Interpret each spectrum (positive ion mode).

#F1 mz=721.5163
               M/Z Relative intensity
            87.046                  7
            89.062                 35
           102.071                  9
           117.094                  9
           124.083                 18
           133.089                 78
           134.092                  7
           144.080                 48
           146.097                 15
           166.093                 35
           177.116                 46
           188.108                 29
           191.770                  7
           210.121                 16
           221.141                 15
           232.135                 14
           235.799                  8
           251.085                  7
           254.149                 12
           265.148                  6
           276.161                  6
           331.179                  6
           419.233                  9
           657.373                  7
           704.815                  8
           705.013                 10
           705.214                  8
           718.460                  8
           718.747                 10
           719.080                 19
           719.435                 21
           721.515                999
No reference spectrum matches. No confident formula. Small ions: 89.062 C4H9O2+, 87.046 C4H7O2+. Commonly read as 89.062 (polyethylene glycol unit), though other structures fit. RT = 461 s

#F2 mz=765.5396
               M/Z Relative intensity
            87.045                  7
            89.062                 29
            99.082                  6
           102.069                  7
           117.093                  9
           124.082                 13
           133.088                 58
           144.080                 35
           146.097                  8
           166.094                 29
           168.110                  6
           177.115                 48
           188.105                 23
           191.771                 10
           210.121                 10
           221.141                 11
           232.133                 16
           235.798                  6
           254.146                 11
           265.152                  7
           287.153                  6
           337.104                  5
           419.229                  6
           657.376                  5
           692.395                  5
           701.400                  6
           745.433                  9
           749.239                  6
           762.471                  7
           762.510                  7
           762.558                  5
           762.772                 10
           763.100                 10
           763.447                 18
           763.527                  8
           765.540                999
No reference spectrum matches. No confident formula. Small ions: 117.093 C6H13O2+, 99.082 C6H11O+, 87.045 C4H7O2+. RT = 464 s

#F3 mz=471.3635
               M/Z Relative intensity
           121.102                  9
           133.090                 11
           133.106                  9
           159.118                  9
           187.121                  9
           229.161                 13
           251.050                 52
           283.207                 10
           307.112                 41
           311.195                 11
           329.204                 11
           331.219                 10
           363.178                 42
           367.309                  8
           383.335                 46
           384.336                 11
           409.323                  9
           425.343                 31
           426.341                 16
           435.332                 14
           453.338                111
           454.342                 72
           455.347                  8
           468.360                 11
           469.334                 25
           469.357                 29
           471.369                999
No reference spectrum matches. No confident formula. Losses from the precursor: CH3NO to 426.341. Small ions: 121.102 C9H13+. RT = 471 s

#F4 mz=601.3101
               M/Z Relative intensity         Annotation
            89.060                 26          C4H9O2+
           133.087                 46         C6H13O3+
           144.077                 43
           166.092                 27
           177.029                 28
           177.112                 44         C8H17O4+
           179.069                116
           188.104                 31
           210.118                 27
           232.129                 16
           259.034                139
           315.098                402
           316.100                 54
           443.180                 32     C19H33NaO8P+
           445.192                 16
           471.174                 88     C20H33NaO9P+
           472.178                 30
           499.242                116
           500.246                 34
           501.258                 53
           527.237                141     C24H41NaO9P+
           528.241                 45
           545.248                158    C24H43NaO10P+
           546.249                 45
           598.335                 29
           598.501                 56
           598.666                 38
           598.835                 34
           598.933                 43
           598.999                 18
           599.135                 77
           599.338                 77
           599.412                 51
           599.536                 27
           599.737                 20
           601.310                999 C28H51NaO10P+ precursor
Ion C28H51NaO10P+, likely [M+Na]+ of C28H51O10P; structure open. Confidence 0.80. RT = 490 s

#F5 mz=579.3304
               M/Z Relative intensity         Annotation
            89.060                120          C4H9O2+
           133.087                214         C6H13O3+
           144.080                101
           152.995                133         C3H6O5P+
           162.981                 78         C4H4O5P+
           166.090                112
           177.114                135         C8H17O4+
           180.990                462         C4H6O6P+
           188.106                 63
           199.001                 95
           210.118                 70
           216.990                123         C7H6O6P+
           219.007                 95
           232.127                 57
           235.001                324
           237.050                 84        C8H14O6P+
           244.985                192         C8H6O7P+
           262.995                999
           263.999                 82
           281.005                 57        C8H10O9P+
           319.057                161
           375.120                 71
           393.130                 56       C16H26O9P+
           449.193                 71       C20H34O9P+
           529.318                 67      C24H50O10P+
           569.311                 70
           576.321                 76
           576.395                 66
           576.486                112
           576.653                108
           576.990                 57
           577.373                 85
           577.406                107
           577.823                 84
Ion C28H52O10P+, likely [M+H]+ of C28H51O10P; structure open. Another ion of the same compound would help confirm this. Confidence 0.79. RT = 491 s

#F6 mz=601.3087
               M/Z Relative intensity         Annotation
            89.060                 18          C4H9O2+
           133.086                 23         C6H13O3+
           144.077                 24
           166.091                 23
           177.029                 29
           177.112                 20         C8H17O4+
           179.069                143
           188.103                 14
           197.078                 14
           259.035                160
           260.037                 16
           315.096                389
           316.099                 51
           371.120                 15
           427.185                 19     C19H33NaO7P+
           443.178                 40     C19H33NaO8P+
           445.195                 15
           471.173                 98     C20H33NaO9P+
           472.178                 27
           499.240                117     C23H41NaO8P+
           500.244                 33
           501.255                 53     C23H43NaO8P+
           527.236                172     C24H41NaO9P+
           528.240                 47
           545.246                180    C24H43NaO10P+
           546.251                 49
           598.334                 18
           598.499                 31
           598.669                 28
           598.835                 22
           598.934                 31
           599.135                 42
           599.338                 41
           599.411                 23
           599.535                 25
           601.308                999 C28H51NaO10P+ precursor
Ion C28H51NaO10P+, likely [M+Na]+ of C28H51O10P; structure open. Confidence 0.83. RT = 492 s

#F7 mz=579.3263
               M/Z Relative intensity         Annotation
            89.060                 40
           133.087                 64         C6H13O3+
           144.077                 85
           152.995                 71         C3H6O5P+
           162.980                 61         C4H4O5P+
           166.090                 72
           177.113                 54         C8H17O4+
           180.990                428         C4H6O6P+
           188.106                 33
           188.998                 30
           199.001                 82
           216.991                 73         C7H6O6P+
           219.004                 65         C7H8O6P+
           235.000                306         C7H8O7P+
           237.052                 85
           244.985                185         C8H6O7P+
           262.995                999
           263.999                 85
           291.063                 36
           293.117                 30
           319.059                141
           375.118                 40
           393.129                 48       C16H26O9P+
           449.194                 77       C20H34O9P+
           576.324                 45
           576.409                 40
           576.489                 46
           576.647                 45
           577.405                 59
           577.819                 37
Ion formula probably C28H52O10P+. Confidence 0.67. RT = 492 s

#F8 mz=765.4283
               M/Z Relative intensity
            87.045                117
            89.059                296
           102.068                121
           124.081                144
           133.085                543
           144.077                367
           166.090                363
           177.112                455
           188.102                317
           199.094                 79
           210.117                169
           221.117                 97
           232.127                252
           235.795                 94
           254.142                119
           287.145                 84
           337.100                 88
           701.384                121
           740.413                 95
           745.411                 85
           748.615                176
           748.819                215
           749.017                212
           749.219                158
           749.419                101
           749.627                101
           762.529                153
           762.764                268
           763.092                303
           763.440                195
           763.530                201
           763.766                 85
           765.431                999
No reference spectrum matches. No confident formula. Small ions: 89.059 C4H9O2+, 87.045 C4H7O2+. Commonly read as 89.059 (polyethylene glycol unit), though other structures fit. RT = 501 s

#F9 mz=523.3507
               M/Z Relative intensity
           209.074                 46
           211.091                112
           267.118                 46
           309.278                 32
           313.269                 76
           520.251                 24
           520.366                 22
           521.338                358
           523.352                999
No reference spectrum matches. Candidate ion formulas, none certain: C25H52N2O7P+ 0.10. RT = 513 s

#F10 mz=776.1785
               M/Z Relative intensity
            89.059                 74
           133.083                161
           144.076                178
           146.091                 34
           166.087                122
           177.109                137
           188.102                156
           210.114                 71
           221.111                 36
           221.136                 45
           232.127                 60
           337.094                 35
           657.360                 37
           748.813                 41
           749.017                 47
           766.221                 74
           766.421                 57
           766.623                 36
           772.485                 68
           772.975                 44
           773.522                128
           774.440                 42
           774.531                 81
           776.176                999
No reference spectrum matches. No confident formula. Small ions: 146.091 C5H12N3O2+, 89.059 C4H9O2+. Commonly read as 89.059 (polyethylene glycol unit), though other structures fit. RT = 520 s

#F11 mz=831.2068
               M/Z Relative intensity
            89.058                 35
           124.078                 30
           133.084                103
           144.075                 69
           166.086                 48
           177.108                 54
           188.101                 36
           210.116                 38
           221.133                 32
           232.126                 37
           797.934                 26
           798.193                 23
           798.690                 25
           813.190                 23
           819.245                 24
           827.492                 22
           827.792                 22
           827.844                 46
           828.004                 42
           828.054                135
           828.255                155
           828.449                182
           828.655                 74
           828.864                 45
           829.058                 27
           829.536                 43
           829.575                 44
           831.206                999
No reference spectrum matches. No confident formula. Losses from the precursor: H2O to 813.190. Small ions: 144.075 C5H10N3O2+, 124.078 C7H10NO+, 89.058 C4H9O2+. Commonly read as 89.058 (polyethylene glycol unit), though other structures fit. RT = 524 s

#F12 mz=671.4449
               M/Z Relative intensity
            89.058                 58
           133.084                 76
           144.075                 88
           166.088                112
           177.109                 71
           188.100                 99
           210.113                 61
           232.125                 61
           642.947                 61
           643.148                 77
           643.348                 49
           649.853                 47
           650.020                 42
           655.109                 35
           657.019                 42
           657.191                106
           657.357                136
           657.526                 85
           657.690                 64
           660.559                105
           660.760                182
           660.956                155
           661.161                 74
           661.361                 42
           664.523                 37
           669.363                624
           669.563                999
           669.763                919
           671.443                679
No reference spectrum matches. No confident formula. Small ions: 144.075 C5H10N3O2+, 89.058 C4H9O2+. RT = 525 s

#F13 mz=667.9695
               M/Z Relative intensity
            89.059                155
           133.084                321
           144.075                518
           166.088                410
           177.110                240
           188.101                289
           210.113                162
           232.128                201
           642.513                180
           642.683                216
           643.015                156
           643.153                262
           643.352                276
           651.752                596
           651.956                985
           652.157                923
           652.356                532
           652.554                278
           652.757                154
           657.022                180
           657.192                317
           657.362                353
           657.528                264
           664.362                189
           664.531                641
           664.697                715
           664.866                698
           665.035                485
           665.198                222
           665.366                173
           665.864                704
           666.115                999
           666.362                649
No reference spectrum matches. No confident formula. Small ions: 144.075 C5H10N3O2+, 89.059 C4H9O2+. Commonly read as 89.059 (polyethylene glycol unit), though other structures fit. RT = 528 s

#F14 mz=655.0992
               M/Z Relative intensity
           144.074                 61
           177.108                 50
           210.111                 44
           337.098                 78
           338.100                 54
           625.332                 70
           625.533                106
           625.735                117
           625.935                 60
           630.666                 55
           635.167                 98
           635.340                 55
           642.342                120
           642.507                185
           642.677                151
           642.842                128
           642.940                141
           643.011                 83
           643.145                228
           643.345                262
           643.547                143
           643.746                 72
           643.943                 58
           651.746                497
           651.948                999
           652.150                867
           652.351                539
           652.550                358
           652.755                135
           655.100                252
Likely inorganic or metal-containing ion. Confidence 0.80. RT = 563 s

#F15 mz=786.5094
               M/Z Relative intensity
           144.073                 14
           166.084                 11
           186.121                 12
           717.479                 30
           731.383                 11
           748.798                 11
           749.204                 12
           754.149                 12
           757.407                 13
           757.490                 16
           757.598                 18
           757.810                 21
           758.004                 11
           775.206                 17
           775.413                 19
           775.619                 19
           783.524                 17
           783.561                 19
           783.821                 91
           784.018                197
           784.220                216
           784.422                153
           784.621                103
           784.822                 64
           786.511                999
Ion formula probably C43H74NNaO8P+. Another ion of the same compound would help confirm this. RT = 572 s

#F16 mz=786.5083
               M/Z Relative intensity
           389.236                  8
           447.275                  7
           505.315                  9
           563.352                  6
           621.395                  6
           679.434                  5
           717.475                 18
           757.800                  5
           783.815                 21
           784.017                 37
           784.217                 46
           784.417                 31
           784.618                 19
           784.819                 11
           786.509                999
Ion formula probably C43H74NNaO8P+. Another ion of the same compound would help confirm this. RT = 576 s

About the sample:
Species: Homo sapiens
Acquired on: impact
Study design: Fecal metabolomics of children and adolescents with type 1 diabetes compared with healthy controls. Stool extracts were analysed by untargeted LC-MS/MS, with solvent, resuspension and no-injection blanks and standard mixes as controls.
Sample: clinical group: type 1 diabetes; material: feces; method: C18 reverse phase, positive ESI, Bruker Maxis Impact; extract: methanol-water (1:1)
Dataset: SEED Grants - - Fecal
